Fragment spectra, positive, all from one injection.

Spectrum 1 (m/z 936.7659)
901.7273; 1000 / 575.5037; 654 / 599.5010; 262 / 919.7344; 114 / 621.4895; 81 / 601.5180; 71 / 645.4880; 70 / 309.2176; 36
Best ion formula, uncertain: C59H102NO7+. Observed at 544 s.
Assigned peaks: 575.5037 C37H67O4+; 599.5010 C39H67O4+; 601.5180 C39H69O4+; 621.4895 C41H65O4+; 901.7273 C59H97O6+ loss of H2O + NH3; 919.7344 C59H99O7+ loss of NH3

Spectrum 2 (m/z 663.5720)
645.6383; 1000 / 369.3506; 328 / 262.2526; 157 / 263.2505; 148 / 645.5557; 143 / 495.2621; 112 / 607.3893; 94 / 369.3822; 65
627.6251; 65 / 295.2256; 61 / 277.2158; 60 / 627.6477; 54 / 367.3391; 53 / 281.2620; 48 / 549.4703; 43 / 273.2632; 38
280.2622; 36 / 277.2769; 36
The ion is C45H75O3+. This scan alone may not settle the call. Observed at 528 s.

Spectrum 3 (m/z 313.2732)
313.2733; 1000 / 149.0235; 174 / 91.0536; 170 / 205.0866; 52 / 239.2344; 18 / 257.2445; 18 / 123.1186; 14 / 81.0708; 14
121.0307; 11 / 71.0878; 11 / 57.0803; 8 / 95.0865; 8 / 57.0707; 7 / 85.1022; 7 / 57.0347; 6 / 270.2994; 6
The ion is C19H37O3+. Observed at 476 s.

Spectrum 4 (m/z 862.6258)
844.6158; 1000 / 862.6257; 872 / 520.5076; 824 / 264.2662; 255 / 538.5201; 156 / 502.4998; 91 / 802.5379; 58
A weak lead: Hex2Cer 34:1;O2, C46H87NO13, [M+H]+. Confidence 0.67. Observed at 352 s.
Assigned peaks: 264.2662 C18H34N+; 502.4998 C34H64NO+; 520.5076 C34H66NO2+; 538.5201 C34H68NO3+; 844.6158 C46H86NO12+ loss of H2O; 862.6257 C46H88NO13+ precursor

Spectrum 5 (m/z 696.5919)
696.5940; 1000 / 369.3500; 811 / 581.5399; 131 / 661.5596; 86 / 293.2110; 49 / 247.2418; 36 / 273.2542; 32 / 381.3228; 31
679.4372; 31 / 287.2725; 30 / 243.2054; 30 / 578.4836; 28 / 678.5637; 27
C45H78NO4+; most likely C45H74O4 as [M+NH4]+. No structure assigned. Class: Steroids and steroid derivatives. Confidence 0.92. Observed at 502 s.
Assigned peaks: 247.2418 C18H31+; 293.2110 C18H29O3+; 369.3500 C27H45+; 696.5940 C45H78NO4+ precursor

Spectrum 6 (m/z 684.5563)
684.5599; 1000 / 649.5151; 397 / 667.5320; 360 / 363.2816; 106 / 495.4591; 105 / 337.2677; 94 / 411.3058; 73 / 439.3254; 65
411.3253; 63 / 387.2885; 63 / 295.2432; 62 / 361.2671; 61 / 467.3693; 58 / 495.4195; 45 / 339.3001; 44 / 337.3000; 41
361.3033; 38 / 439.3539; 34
Best ion formula, uncertain: C43H74NO5+. Confidence 0.80. Observed at 443 s.
Assigned peaks: 295.2432 C22H31+; 387.2885 C25H39O3+; 411.3253 C28H43O2+; 439.3254 C25H45NO5+•; 439.3539 C30H47O2+; 467.3693 C28H51O5+; 495.4195 C34H55O2+; 649.5151 C43H69O4+ loss of H2O + NH3; 667.5320 C43H71O5+ loss of NH3; 684.5599 C43H74NO5+ precursor

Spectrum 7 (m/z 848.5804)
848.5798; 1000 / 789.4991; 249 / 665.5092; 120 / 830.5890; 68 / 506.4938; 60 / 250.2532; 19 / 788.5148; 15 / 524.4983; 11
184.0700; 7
Probably PC 38:4;O, C46H84NO9P, as [M+Na]+. Confidence 0.87. Observed at 329 s.
Assigned peaks: 250.2532 C17H32N+; 506.4938 C33H64NO2+; 524.4983 C33H66NO3+; 788.5148 C43H76NNaO8P+ loss of C3H8O; 789.4991 C43H75NaO9P+ loss of C3H9N; 848.5798 C46H84NNaO9P+ precursor

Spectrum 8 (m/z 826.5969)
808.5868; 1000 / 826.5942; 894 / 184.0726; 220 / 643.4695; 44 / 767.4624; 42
Probably PC 38:4;O, C46H84NO9P, as [M+H]+. Another ion of the same compound would help confirm this. Confidence 0.79. Observed at 339 s.
Assigned peaks: 184.0726 C5H15NO4P+; 643.4695 C36H68O7P+; 808.5868 C46H83NO8P+ loss of H2O; 826.5942 C46H85NO9P+ precursor

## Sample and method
Organism or sample type: Homo sapiens
Study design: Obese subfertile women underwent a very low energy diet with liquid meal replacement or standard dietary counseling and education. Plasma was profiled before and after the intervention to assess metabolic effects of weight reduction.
Sample metadata: material: plasma
Project: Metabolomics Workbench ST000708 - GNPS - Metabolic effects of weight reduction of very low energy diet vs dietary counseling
